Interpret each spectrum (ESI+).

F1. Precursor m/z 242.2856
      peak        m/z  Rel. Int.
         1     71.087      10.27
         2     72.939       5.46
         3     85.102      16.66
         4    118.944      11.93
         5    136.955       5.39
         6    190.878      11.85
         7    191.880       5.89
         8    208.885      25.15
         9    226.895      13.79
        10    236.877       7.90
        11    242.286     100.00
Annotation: Tentative composition C16H36N+. Retention 413 s.

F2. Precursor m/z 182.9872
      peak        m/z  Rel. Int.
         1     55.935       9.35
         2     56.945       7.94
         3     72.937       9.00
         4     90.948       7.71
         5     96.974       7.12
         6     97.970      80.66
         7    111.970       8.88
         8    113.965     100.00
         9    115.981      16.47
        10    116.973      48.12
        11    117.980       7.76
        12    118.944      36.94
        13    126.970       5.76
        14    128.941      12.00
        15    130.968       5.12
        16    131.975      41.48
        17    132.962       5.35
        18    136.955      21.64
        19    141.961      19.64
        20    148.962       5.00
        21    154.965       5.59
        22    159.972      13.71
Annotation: Likely inorganic or metal-containing ion. Retention 459 s.

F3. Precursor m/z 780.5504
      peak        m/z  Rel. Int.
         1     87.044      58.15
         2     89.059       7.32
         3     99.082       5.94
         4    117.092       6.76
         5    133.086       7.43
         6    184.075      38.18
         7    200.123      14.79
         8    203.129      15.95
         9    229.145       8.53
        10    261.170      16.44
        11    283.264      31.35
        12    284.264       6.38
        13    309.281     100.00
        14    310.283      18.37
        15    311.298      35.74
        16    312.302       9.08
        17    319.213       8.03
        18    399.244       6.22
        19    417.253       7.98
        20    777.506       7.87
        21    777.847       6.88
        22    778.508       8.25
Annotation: Tentatively the lipid PC 36:5 (C44H78NO8P, [M+H]+). Retention 612 s.
Peak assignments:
m/z 87.044 C4H7O2+
m/z 99.082 C6H11O+
m/z 117.092 C6H13O2+
m/z 203.129 C10H19O4+
m/z 229.145 C12H21O4+
m/z 261.170 C13H25O5+
m/z 283.264 C18H35O2+
m/z 309.281 C20H37O2+
m/z 311.298 C20H39O2+

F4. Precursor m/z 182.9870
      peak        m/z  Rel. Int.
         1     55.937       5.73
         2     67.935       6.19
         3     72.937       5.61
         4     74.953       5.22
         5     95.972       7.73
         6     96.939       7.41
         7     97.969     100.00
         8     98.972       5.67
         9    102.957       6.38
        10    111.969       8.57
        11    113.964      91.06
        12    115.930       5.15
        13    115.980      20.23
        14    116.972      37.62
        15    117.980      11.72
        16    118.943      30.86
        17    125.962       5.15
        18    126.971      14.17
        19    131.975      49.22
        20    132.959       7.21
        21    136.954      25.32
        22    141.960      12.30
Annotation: Likely inorganic or metal-containing ion. Retention 426 s.

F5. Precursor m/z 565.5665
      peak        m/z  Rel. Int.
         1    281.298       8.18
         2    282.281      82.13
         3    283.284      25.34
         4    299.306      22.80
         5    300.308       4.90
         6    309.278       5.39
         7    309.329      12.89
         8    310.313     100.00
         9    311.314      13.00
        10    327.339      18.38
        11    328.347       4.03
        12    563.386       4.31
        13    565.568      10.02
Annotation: Likely N-[2-(hexadecanoylamino)ethyl]octadecanamide, CCCCCCCCCCCCCCCCCC(=O)NCCNC(=O)CCCCCCCCCCCCCCC or a close isomer (C36H72N2O2, [M+H]+). Likely class: Fatty Acyls. Retention 621 s.
Structure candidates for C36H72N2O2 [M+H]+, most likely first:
N-[2-(hexadecanoylamino)ethyl]octadecanamide, CCCCCCCCCCCCCCCCCC(=O)NCCNC(=O)CCCCCCCCCCCCCCC (73%)
other (27%)
Peak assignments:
m/z 281.298 C18H37N2+
m/z 282.281 C18H36NO+
m/z 299.306 C18H39N2O+
m/z 309.278 C20H37O2+
m/z 309.329 C20H41N2+
m/z 310.313 C20H40NO+
m/z 327.339 C20H43N2O+
m/z 565.568 precursor

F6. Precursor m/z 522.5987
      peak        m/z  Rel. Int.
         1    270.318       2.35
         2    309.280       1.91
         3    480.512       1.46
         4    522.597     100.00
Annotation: Tentative composition C36H76N+. Retention 642 s.

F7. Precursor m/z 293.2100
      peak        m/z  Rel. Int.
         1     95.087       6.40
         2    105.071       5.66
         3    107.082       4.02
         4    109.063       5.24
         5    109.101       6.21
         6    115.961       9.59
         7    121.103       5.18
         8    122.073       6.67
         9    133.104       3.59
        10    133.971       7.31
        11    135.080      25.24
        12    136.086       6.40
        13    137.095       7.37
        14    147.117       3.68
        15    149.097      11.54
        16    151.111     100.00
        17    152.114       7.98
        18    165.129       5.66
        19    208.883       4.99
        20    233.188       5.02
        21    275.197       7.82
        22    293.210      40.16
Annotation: Tentative composition C18H29O3+. This scan alone may not settle the call. Retention 378 s.
Peak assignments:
m/z 95.087 C7H11+
m/z 105.071 C8H9+
m/z 109.063 C7H9O+
m/z 109.101 C8H13+
m/z 121.103 C9H13+
m/z 135.080 C9H11O+
m/z 137.095 C9H13O+
m/z 149.097 C10H13O+
m/z 151.111 C10H15O+
m/z 165.129 C11H17O+
m/z 233.188 C16H25O+ loss of C2H4O2
m/z 293.210 precursor

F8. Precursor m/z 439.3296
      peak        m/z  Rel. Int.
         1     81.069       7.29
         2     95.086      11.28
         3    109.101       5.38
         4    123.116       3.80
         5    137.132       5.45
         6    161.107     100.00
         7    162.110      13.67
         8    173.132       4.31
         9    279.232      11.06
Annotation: Tentative composition C28H43N2O2+. Retention 379 s.
Peak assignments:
m/z 81.069 C6H9+
m/z 95.086 C7H11+
m/z 109.101 C8H13+
m/z 137.132 C10H17+
m/z 161.107 C10H13N2+
m/z 173.132 C13H17+
m/z 279.232 C18H31O2+

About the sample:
Organism or sample type: Leptospira
Mass spectrometer: maXis
Run details: method: C18 RP-UHPLC, maXis Impact, positive mode; extract: 80 mL culture volume extracted; medium: minimal medium (MM)
